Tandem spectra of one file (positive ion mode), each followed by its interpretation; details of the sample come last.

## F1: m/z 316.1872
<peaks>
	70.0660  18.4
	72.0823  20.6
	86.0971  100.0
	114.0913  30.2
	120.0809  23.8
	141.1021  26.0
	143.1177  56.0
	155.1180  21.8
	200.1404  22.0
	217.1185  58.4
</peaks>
By mass alone: 155.1180 C8H15N2O+, 143.1177 C7H15N2O+, 141.1021 C7H13N2O+, 120.0809 C8H10N+, 114.0913 C6H12NO+. Eluted at 0.5 min.

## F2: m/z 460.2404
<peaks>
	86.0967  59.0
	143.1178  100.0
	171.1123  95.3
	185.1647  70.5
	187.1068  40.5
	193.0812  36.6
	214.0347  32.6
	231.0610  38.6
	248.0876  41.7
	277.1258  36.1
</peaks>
Tentative composition C19H34N5O8+. Eluted at 0.5 min.
Fragment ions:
- m/z 86.0967 C5H12N+
- m/z 143.1178 C7H15N2O+
- m/z 171.1123 C8H15N2O2+
- m/z 185.1647 C10H21N2O+
- m/z 187.1068 C8H15N2O3+
- m/z 193.0812 C6H13N2O5+
- m/z 231.0610 C8H11N2O6+
- m/z 248.0876 C8H14N3O6+

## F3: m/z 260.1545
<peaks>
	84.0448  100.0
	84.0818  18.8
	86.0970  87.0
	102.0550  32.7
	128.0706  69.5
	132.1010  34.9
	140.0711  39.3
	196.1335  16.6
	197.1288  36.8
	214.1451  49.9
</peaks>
By mass alone: 84.0448 C4H6NO+. Eluted at 0.6 min.

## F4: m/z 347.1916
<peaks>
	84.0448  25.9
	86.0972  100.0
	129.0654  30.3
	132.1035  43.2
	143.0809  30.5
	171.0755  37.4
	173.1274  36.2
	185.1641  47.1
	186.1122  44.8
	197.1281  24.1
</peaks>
By mass alone: 171.0755 C7H11N2O3+, 143.0809 C6H11N2O2+, 129.0654 C5H9N2O2+, 84.0448 C4H6NO+. Eluted at 0.7 min.

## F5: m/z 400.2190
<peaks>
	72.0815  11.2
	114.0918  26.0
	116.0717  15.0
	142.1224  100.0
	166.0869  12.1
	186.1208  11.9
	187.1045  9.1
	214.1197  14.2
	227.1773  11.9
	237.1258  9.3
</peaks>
By mass alone: 142.1224 C8H16NO+, 114.0918 C6H12NO+. Eluted at 1.0 min.

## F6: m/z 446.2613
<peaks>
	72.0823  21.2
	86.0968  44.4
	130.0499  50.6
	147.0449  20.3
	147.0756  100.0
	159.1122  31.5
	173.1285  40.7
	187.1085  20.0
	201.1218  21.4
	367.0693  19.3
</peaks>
By mass alone: 173.1285 C8H17N2O2+, 147.0756 C5H11N2O3+, 130.0499 C5H8NO3+, 86.0968 C5H12N+. Eluted at 1.5 min.

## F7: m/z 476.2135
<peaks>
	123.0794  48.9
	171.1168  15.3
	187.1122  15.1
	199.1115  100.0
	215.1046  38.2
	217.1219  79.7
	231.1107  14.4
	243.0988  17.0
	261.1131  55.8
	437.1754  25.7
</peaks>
By mass alone: 171.1168 C13H15+. Eluted at 1.9 min.

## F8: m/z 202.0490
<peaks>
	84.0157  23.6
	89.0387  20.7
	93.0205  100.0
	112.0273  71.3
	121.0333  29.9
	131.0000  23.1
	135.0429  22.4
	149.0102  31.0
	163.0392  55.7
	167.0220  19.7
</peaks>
By mass alone: 89.0387 C7H5+. Eluted at 2.0 min.

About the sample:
Source given for the study: food metagenome
MS platform: maXis
Time: day 21 of fermentation
Material: supernatant from fermenting juice
Method: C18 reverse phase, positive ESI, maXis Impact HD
Strain: apple variety Ribston Pippen
Extract: methanol
Latitude and longitude as deposited: 33.07 N, 116.59 W
Project: GFOP - Food - Plate1-26;28
Accession: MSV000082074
